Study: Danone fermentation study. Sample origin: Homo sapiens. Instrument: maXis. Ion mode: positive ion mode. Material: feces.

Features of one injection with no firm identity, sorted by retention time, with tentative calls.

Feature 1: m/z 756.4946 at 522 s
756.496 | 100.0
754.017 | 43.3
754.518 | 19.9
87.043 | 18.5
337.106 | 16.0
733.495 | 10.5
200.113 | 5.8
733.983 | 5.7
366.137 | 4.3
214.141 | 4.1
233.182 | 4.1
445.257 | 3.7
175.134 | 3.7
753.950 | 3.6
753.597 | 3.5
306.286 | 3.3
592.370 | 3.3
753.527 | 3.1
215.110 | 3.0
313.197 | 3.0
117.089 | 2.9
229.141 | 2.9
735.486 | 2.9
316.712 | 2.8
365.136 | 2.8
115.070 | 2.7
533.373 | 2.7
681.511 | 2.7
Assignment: Small ions: 87.043 C4H7O2+. No formula scored well. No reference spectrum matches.

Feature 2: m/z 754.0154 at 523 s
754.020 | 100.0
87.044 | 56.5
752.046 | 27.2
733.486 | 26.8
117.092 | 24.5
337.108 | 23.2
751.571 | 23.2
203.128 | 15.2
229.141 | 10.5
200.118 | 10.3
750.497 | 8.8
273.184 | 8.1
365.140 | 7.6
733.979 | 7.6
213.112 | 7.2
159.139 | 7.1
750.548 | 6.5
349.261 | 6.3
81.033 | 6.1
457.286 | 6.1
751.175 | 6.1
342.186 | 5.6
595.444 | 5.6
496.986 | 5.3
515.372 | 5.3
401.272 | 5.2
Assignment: Small ions: 159.139 C9H19O2+, 87.044 C4H7O2+. No formula scored well. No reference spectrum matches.

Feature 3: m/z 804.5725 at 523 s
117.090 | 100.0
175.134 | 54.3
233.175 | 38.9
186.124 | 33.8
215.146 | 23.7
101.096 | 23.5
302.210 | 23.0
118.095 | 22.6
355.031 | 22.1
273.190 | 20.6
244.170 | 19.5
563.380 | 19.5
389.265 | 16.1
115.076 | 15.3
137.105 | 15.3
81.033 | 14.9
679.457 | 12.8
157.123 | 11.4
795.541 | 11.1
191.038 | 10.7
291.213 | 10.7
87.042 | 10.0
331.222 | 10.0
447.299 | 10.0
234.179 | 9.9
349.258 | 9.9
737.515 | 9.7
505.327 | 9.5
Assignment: Small ions: 157.123 C9H17O2+, 115.076 C6H11O2+, 101.096 C6H13O+. No formula scored well. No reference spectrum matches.

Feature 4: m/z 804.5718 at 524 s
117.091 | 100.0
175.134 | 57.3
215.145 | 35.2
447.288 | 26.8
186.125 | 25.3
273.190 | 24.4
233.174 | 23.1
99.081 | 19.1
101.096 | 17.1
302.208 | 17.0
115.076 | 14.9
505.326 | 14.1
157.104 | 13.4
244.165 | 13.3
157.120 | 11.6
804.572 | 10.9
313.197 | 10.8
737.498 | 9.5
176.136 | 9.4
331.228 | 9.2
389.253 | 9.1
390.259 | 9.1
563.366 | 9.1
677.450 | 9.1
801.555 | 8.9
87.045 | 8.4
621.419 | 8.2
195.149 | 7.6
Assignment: Small ions: 115.076 C6H11O2+, 99.081 C6H11O+, 87.045 C4H7O2+. No formula scored well. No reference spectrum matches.

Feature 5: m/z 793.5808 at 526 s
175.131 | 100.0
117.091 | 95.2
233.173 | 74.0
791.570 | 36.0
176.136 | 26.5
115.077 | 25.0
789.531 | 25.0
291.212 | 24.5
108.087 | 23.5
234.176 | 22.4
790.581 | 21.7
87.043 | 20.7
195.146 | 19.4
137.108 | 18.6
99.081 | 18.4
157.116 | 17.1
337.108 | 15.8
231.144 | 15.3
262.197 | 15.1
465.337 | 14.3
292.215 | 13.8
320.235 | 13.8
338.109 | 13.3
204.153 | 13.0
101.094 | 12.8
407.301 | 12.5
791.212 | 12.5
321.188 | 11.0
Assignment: Small ions: 137.108 C8H13N2+, 99.081 C6H11O+. No formula scored well. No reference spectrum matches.

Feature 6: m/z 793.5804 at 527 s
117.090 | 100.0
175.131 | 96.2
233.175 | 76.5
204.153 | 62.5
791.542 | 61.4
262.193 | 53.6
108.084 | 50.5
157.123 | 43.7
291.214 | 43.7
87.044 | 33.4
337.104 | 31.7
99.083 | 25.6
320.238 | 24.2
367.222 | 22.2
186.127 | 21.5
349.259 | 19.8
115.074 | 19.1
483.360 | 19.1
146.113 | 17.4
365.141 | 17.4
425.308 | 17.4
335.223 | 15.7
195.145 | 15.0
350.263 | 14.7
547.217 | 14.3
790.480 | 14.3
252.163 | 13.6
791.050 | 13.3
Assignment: Small ions: 157.123 C9H17O2+, 87.044 C4H7O2+. No formula scored well. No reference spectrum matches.

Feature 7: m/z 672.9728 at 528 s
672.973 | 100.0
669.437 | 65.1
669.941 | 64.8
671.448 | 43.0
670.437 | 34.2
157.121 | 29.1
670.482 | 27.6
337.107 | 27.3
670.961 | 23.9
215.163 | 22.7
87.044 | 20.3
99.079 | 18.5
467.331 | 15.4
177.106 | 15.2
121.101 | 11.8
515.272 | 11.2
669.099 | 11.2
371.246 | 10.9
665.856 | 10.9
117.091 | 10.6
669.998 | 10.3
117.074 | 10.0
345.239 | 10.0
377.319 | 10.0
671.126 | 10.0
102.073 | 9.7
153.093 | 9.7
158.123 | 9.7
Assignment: Small ions: 121.101 C9H13+, 87.044 C4H7O2+. No formula scored well. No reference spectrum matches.

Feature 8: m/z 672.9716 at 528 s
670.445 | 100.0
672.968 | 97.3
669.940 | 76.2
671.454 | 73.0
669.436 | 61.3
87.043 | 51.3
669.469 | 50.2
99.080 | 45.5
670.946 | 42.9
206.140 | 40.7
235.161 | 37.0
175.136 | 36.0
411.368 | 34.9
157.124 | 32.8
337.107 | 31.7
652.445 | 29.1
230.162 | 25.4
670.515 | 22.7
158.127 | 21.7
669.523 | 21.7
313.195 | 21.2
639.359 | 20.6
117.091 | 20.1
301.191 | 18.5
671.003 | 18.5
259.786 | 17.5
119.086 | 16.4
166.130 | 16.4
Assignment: Small ions: 119.086 C9H11+, 87.043 C4H7O2+. No formula scored well. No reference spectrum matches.

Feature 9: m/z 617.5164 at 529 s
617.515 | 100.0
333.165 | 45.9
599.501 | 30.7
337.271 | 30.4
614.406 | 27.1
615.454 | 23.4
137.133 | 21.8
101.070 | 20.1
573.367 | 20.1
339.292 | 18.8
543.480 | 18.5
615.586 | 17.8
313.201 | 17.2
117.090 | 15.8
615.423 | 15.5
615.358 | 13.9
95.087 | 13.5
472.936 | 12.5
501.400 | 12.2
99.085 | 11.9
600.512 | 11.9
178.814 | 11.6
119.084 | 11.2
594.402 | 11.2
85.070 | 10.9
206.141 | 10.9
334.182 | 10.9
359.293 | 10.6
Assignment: Ion formula probably C39H69O5+.

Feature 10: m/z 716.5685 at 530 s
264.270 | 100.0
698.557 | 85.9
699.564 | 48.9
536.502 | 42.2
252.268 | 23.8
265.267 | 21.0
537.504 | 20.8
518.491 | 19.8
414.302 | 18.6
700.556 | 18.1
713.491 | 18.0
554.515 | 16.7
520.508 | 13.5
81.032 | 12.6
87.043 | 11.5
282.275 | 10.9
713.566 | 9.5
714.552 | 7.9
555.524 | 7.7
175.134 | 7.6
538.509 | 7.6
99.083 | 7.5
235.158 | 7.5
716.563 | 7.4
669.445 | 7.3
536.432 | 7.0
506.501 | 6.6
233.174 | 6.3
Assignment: Neutral losses: H2O to 698.557, C6H10O5 to 554.515. C40H78NO9+; most likely C40H77NO9 as [M+H]+. No structure assigned. Class: Sphingolipids. Estimated probability 0.94.

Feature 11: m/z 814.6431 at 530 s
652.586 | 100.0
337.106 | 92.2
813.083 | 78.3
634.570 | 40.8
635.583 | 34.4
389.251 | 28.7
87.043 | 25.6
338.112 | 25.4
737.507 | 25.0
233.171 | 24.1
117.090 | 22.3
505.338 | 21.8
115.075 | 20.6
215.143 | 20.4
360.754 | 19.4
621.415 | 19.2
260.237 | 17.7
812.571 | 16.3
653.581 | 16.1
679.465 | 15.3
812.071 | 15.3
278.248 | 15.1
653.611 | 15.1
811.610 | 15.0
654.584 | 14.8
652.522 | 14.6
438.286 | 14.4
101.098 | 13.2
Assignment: Main product ions: 652.586 C40H78NO5+, 117.090 C6H13O2+, 87.043 C4H7O2+. A weak lead: HexCer 40:2;O4, C46H87NO10, [M+H]+.

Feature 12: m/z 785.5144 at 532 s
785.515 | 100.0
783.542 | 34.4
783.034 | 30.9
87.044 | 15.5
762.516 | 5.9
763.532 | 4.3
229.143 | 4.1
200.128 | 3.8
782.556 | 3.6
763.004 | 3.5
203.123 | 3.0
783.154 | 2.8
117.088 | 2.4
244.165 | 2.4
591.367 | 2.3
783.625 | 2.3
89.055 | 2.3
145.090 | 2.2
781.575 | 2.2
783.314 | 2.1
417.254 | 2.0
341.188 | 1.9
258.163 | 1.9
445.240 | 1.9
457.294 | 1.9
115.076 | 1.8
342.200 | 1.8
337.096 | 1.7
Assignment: Small ions: 115.076 C6H11O2+, 87.044 C4H7O2+. No formula scored well. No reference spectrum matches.

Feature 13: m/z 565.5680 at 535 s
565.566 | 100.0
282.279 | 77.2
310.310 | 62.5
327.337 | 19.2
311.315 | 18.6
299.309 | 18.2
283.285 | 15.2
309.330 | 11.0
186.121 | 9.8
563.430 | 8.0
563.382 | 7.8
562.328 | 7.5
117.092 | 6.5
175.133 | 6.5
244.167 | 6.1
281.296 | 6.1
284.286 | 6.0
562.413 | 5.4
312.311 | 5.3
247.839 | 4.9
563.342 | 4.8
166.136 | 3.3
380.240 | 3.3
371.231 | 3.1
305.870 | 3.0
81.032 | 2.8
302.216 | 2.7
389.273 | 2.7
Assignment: Likely N-[2-(hexadecanoylamino)ethyl]octadecanamide, CCCCCCCCCCCCCCCCCC(=O)NCCNC(=O)CCCCCCCCCCCCCCC or a close isomer (C36H72N2O2, [M+H]+). Class: Fatty Acyls. This scan alone may not settle the call. Estimated probability 0.74.
Structure candidates for C36H72N2O2 [M+H]+, most likely first: 0.74 N-[2-(hexadecanoylamino)ethyl]octadecanamide, CCCCCCCCCCCCCCCCCC(=O)NCCNC(=O)CCCCCCCCCCCCCCC; 0.26 something else

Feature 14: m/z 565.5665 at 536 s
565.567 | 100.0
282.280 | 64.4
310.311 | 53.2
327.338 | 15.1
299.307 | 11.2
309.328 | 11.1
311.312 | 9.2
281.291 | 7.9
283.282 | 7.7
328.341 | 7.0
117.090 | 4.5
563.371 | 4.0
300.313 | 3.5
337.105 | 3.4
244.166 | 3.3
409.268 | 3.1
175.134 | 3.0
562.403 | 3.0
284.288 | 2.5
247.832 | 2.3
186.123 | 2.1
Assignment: Likely N-[2-(hexadecanoylamino)ethyl]octadecanamide, CCCCCCCCCCCCCCCCCC(=O)NCCNC(=O)CCCCCCCCCCCCCCC or a close isomer (C36H72N2O2, [M+H]+). Estimated probability 0.72.
Structure candidates for C36H72N2O2 [M+H]+, most likely first: 0.72 N-[2-(hexadecanoylamino)ethyl]octadecanamide, CCCCCCCCCCCCCCCCCC(=O)NCCNC(=O)CCCCCCCCCCCCCCC; 0.28 something else

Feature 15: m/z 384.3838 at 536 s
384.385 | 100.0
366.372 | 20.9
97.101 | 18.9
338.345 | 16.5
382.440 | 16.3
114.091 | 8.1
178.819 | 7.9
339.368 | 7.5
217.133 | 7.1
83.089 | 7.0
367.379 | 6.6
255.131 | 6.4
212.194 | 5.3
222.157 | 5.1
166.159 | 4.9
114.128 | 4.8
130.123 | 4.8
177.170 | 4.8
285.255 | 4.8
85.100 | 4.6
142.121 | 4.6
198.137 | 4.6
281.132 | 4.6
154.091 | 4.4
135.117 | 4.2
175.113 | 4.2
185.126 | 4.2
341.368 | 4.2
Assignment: Neutral losses: H2O to 366.372. Main product ions: 366.372 C24H48NO+, 97.101 C7H13+. The ion is C24H50NO2+.

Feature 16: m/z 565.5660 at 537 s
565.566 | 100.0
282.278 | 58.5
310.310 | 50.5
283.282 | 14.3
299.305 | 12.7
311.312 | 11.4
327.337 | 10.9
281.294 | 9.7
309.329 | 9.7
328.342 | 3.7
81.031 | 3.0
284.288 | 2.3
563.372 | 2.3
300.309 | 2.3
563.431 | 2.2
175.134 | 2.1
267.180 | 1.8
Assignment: Likely N-[2-(hexadecanoylamino)ethyl]octadecanamide, CCCCCCCCCCCCCCCCCC(=O)NCCNC(=O)CCCCCCCCCCCCCCC or a close isomer (C36H72N2O2, [M+H]+). Class: Fatty Acyls. This scan alone may not settle the call. Estimated probability 0.74.
Structure candidates for C36H72N2O2 [M+H]+, most likely first: 0.74 N-[2-(hexadecanoylamino)ethyl]octadecanamide, CCCCCCCCCCCCCCCCCC(=O)NCCNC(=O)CCCCCCCCCCCCCCC; 0.26 something else

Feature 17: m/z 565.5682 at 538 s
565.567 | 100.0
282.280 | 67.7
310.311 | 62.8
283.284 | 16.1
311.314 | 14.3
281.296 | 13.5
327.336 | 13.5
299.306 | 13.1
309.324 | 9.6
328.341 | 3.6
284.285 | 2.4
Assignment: Likely N-[2-(hexadecanoylamino)ethyl]octadecanamide, CCCCCCCCCCCCCCCCCC(=O)NCCNC(=O)CCCCCCCCCCCCCCC or a close isomer (C36H72N2O2, [M+H]+). Estimated probability 0.73.
Structure candidates for C36H72N2O2 [M+H]+, most likely first: 0.73 N-[2-(hexadecanoylamino)ethyl]octadecanamide, CCCCCCCCCCCCCCCCCC(=O)NCCNC(=O)CCCCCCCCCCCCCCC; 0.27 something else

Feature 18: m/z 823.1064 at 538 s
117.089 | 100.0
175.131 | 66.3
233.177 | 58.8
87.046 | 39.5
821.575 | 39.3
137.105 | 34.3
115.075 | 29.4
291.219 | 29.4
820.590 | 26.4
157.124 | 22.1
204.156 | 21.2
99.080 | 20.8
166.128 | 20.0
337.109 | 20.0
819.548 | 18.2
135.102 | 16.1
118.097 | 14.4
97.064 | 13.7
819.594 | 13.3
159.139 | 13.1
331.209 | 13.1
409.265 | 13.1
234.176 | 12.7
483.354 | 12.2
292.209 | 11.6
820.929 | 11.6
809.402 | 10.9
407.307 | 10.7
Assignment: Small ions: 159.139 C9H19O2+, 135.102 C6H15O3+, 118.097 C4H12N3O+. No formula scored well. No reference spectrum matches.

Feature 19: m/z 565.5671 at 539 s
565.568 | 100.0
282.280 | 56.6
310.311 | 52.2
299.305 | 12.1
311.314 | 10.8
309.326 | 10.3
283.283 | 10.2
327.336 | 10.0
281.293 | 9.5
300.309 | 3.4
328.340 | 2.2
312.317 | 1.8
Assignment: Fragments: 310.311 C20H40NO+, 299.305 C18H39N2O+, 282.280 C18H36NO+. Likely N-[2-(hexadecanoylamino)ethyl]octadecanamide, CCCCCCCCCCCCCCCCCC(=O)NCCNC(=O)CCCCCCCCCCCCCCC or a close isomer (C36H72N2O2, [M+H]+). Estimated probability 0.73.
Structure candidates for C36H72N2O2 [M+H]+, most likely first: 0.73 N-[2-(hexadecanoylamino)ethyl]octadecanamide, CCCCCCCCCCCCCCCCCC(=O)NCCNC(=O)CCCCCCCCCCCCCCC; 0.27 something else
